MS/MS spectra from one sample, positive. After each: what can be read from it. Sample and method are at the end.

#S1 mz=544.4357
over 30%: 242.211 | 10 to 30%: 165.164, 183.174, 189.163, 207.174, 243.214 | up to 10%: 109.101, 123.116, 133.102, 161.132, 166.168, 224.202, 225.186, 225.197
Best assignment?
Best ion formula, uncertain: C34H58NO4+. Estimated probability 0.51. Observed at 9.6 min.

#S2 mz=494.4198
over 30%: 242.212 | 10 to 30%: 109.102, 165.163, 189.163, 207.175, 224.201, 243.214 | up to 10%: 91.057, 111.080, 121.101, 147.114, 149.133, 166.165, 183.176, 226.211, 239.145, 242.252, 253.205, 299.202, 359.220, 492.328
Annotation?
Best ion formula, uncertain: C30H56NO4+. Estimated probability 0.60. Observed at 9.6 min.

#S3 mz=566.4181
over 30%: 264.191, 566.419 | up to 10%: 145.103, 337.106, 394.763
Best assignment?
Best ion formula, uncertain: C29H61NO7P+. Observed at 9.6 min.

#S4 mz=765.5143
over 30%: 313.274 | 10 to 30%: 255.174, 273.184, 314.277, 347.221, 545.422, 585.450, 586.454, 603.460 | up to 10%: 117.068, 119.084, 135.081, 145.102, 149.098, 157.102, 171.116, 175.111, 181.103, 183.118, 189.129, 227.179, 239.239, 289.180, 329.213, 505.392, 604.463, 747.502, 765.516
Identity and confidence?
Losses from the precursor: C6H10O5 to 603.460, C6H12O6 to 585.450. Best ion formula, uncertain: C43H73O11+. Estimated probability 0.79. Observed at 9.6 min.

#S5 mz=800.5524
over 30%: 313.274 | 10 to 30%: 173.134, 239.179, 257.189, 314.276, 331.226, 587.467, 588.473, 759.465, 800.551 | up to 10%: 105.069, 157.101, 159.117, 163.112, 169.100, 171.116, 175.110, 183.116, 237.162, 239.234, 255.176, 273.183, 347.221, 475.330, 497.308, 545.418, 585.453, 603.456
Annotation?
Likely formula C43H74O12 ([M+NH4]+, ion C43H78NO12+). This ion alone may not settle the call. Estimated probability 0.71. Observed at 9.7 min.

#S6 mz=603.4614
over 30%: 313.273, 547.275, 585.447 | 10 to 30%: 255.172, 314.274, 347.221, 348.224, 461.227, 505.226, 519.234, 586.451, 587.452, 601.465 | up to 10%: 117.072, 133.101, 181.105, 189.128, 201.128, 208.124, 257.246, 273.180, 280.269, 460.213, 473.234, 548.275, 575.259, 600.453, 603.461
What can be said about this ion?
Losses from the precursor: H2O to 585.447. Best ion formula, uncertain: C37H63O6+. Estimated probability 0.68. Observed at 9.7 min.

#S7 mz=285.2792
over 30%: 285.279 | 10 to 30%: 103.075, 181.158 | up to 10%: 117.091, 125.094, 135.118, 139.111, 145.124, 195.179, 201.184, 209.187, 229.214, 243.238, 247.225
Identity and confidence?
Likely formula C18H36O2 ([M+H]+, ion C18H37O2+). Observed at 9.7 min.

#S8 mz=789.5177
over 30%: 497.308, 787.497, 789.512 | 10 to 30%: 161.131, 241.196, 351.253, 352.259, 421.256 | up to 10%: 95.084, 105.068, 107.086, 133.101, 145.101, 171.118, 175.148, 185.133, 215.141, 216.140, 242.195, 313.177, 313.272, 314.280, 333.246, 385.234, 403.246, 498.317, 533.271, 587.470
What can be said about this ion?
Small ions: 145.101 C11H13+, 133.101 C10H13+, 107.086 C8H11+. Observed at 9.8 min.

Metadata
Species: Cyanobacteria
Mass spectrometer: maXis
Study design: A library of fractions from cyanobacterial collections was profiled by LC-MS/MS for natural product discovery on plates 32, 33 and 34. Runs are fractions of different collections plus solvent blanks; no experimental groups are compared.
Dataset: Cyanobacteria Plate 32 33 34
